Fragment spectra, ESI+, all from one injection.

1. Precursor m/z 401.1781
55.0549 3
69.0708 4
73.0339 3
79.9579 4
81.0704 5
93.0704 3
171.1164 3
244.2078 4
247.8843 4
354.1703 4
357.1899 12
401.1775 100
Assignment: Neutral losses: CO2 to 357.1899. Small ions: 93.0704 C7H9+, 81.0704 C6H9+. CE 27.5.

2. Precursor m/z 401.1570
67.0553 2
67.0814 2
135.0790 3 <C7H12NaO+>
137.0593 10 <C8H9O2+>
203.0316 5 <C9H8NaO4+>
206.0561 5 <C9H11NaO4+•>
225.2125 4
263.8984 4
276.8500 4
401.1590 100 <precursor>
Assignment: Ion formula probably C20H26NaO7+. Confidence 0.90. CE 27.5.

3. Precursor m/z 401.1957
57.0706 77 <C4H9+>
81.0705 53 <C6H9+>
85.0655 30 <C5H9O+>
91.0546 90 <C7H7+>
93.0702 74 <C7H9+>
95.0492 27 <C6H7O+>
97.0286 30 <C5H5O2+>
105.0707 34 <C8H9+>
107.0496 100 <C7H7O+>
117.0703 36 <C9H9+>
131.0859 70 <C10H11+>
137.0230 48 <C7H5O3+>
137.0962 29 <C9H13O+>
150.1046 34 <C10H14O+•>
153.0547 32 <C8H9O3+>
173.0965 59 <C12H13O+>
205.1584 38 <C14H21O+>
215.1432 51 <C15H19O+>
216.1520 31 <C15H20O+•>
233.1528 48
304.9527 28
383.1843 40
Assignment: Ion C23H29O6+, likely [M+H]+ of C23H28O6; structure open. Confidence 0.84. CE 27.5.
Ranked candidates for C23H28O6 [M+H]+: 0.42 Harzianum A, CC1=CC2OC3CC(OC(=O)C=CC=CC=CC(=O)O)C(C)(C2(C)CC1)C31CO1 | 0.27 Enprostil, COC(=O)CCC=C=CCC1C(=O)CC(O)C1C=CC(O)COc1ccccc1 | 0.03 Melleolide, Cc1cc(O)cc(O)c1C(=O)OC1CC2(C)C3CC(C)(C)CC3C=C(C=O)C12O | 0.28 something else

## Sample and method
Study organism: Ginkgo biloba
Acquired on: Q Exactive
Project: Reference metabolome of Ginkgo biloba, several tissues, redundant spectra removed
